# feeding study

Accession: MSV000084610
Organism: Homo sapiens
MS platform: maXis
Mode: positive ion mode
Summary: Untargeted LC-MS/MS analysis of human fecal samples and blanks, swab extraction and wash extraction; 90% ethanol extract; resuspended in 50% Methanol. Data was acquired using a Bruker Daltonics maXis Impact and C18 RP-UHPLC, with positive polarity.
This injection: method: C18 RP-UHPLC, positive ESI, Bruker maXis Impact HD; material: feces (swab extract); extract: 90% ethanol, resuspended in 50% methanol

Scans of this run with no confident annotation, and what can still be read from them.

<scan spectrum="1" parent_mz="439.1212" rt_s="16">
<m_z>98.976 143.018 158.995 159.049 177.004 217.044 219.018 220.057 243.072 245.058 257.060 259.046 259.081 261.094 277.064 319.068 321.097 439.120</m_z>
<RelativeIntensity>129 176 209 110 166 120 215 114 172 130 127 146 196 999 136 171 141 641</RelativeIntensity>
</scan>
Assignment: Candidate ion formulas, none certain: C14H24N4O10P+ (score 0.10, explains 96%). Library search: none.

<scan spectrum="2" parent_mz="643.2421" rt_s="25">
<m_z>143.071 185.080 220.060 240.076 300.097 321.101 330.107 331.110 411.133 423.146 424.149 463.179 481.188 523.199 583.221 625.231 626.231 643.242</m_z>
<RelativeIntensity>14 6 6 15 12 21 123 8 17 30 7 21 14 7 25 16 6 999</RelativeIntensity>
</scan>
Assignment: Mass differences fit H2O to 625.231, C2H4O2 to 583.221, C6H10O5 to 481.188, C6H12O6 to 463.179. Candidate ion formulas, none certain: C26H43O18+ (score 0.76, explains 93%); C39H35N2O7+ (score 0.09, explains 97%). Assuming C26H43O18+: main product ions: 625.231 C26H41O17+, 583.221 C24H39O16+, 523.199 C22H35O14+, 481.188 C20H33O13+, 463.179 C20H31O12+, 423.146 C17H27O12+, 411.133 C12H27O15+, 321.101 C9H21O12+, 185.080 C9H13O4+, 143.071 C7H11O3+. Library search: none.

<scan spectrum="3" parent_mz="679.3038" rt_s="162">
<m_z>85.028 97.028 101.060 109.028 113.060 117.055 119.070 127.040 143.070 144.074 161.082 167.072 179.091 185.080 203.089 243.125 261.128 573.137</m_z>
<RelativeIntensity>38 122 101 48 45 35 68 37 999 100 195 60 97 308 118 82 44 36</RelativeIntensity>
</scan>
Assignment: Ion C27H51O19+, likely [M+H]+ of C27H50O19; structure open. A better scan would help confirm this. Estimated probability 0.79.
Peak assignments: 261.128 C19H17O+; 203.089 C9H15O5+; 185.080 C9H13O4+; 179.091 C7H15O5+; 161.082 C7H13O4+; 143.070 C7H11O3+; 119.070 C5H11O3+; 113.060 C6H9O2+; 109.028 C6H5O2+; 101.060 C5H9O2+; 97.028 C5H5O2+

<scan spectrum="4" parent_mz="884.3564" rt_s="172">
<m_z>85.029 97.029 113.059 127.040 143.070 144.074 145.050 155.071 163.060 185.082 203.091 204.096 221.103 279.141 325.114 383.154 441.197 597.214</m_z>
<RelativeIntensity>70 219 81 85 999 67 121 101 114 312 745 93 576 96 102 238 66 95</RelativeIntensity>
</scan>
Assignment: Small ions: 85.029 C4H5O2+. Formula: undetermined. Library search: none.

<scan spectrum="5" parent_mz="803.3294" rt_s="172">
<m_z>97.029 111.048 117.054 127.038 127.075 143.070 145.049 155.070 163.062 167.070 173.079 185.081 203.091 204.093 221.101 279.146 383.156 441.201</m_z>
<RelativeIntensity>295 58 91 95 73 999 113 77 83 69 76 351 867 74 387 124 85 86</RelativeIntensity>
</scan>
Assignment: Small ions: 117.054 C5H9O3+. Formula: undetermined. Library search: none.

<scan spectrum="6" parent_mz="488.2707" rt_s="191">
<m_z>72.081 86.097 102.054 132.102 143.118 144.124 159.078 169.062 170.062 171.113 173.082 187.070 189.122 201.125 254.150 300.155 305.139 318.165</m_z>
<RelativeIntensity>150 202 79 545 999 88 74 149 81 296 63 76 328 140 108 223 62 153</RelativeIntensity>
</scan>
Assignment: Ion C21H38N5O8+, likely [M+H]+ of C21H37N5O8; structure open. Estimated probability 0.84.
Peak assignments: 300.155 C13H22N3O5+; 254.150 C12H20N3O3+; 171.113 C8H15N2O2+; 170.062 C11H8NO+; 169.062 C7H9N2O3+; 144.124 C5H14N5+; 143.118 C7H15N2O+; 132.102 C6H14NO2+; 102.054 C4H8NO2+; 86.097 C5H12N+; 72.081 C4H10N+

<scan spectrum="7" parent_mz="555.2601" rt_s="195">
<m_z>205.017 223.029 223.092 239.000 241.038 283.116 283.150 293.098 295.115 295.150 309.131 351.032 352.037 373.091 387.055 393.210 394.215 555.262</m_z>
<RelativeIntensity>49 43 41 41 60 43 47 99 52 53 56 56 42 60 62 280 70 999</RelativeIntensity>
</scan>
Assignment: Mass differences fit C6H10O5 to 393.210. Formula: undetermined. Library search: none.

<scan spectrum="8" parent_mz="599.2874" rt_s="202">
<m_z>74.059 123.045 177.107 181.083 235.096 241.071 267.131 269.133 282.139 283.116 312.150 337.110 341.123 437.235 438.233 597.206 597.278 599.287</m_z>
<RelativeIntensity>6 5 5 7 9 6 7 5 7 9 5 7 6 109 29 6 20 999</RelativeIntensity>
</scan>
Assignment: Mass differences fit C6H10O5 to 437.235. Small ions: 74.059 C3H8NO+. Formula: undetermined. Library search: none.
